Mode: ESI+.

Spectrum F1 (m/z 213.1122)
strong (>30%): 213.1119 [precursor] 107.0858 [C8H11+ loss of C3H6O4] 177.0907 [C11H13O2+ loss of 2 H2O] 149.0962 [C10H13O+ loss of CH2O2 + H2O] 121.1012 [C9H13+ loss of C2H4O4]
medium (5-30%): 88.0760 119.0855 [C9H11+ loss of C2H6O4] 135.0808 [C9H11O+ loss of C2H6O3] 153.0916 [C9H13O2+ loss of C2H4O2] 131.0854 [C10H11+ loss of CH6O4]
Ion C11H17O4+, likely [M+H]+ of C11H16O4; structure open. Confidence 0.90. Elutes at 239 s.

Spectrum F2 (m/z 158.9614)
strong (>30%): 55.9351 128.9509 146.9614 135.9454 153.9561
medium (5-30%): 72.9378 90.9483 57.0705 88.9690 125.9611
Reads as inorganic or metal-containing ion. Confidence 0.80. Elutes at 239 s.

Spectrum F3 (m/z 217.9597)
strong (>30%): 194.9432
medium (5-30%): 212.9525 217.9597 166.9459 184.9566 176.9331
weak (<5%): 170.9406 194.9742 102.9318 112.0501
Reads as inorganic or metal-containing ion. Confidence 0.80. Elutes at 241 s.

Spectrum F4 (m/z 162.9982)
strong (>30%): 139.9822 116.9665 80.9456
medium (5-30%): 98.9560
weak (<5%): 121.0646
Reads as inorganic or metal-containing ion. Confidence 0.80. Elutes at 241 s.

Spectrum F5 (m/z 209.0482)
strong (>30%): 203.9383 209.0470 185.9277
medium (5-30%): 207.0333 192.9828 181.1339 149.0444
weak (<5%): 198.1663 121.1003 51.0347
Reads as inorganic or metal-containing ion. Confidence 0.80. Elutes at 241 s.

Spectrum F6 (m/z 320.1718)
strong (>30%): 136.0619 [C5H6N5+ loss of C10H16O3] 320.1717 [precursor]
medium (5-30%): 302.1612 [C15H20N5O2+ loss of H2O]
weak (<5%): 121.1009
Ion C15H22N5O3+, likely [M+H]+ of C15H21N5O3; structure open. Class: Imidazopyrimidines. Confidence 0.86. Elutes at 242 s.
Structure candidates for C15H21N5O3 [M+H]+, most likely first: O=C(O)CCCCCCCCC(=O)Nc1ncnc2nc[nH]c12 (in silico) (0.14) | something else (0.86)

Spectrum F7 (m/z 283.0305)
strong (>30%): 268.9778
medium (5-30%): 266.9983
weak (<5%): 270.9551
Reads as inorganic or metal-containing ion. Confidence 0.80. Elutes at 243 s.

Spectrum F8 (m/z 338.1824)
strong (>30%): 136.0618
medium (5-30%): 320.1725 [C15H22N5O3+ loss of H2O] 338.1816 [precursor] 218.9855
weak (<5%): 303.3404 192.0633
Ion C15H24N5O4+, likely [M+H]+ of C15H23N5O4; structure open. Confidence 0.76. Elutes at 244 s.
Structure candidates for C15H23N5O4 [M+H]+, most likely first: CCCCCC1(n2cnc3c(N)ncnc32)OC(CO)C(O)C1O (0.12) | CCCCCOC1C(O)C(CO)OC1n1cnc2c(N)ncnc21 (0.06) | something else (0.82)

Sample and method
Organism or sample type: Synechococcus elongatus PCC 6301
Instrument: Q Exactive HF
Preparation in this study: Supernatant SPE or methanol-water (4:1) cell pellet extraction; Kinetex C18 micro-flow column, positive ESI, data-dependent MS/MS on Q Exactive HF.
Method: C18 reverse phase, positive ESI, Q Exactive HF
Material: culture supernatant (SPE)
Extract: solid-phase extraction of supernatant
Study: Native metabolomics cyanobacteria protease screen
MassIVE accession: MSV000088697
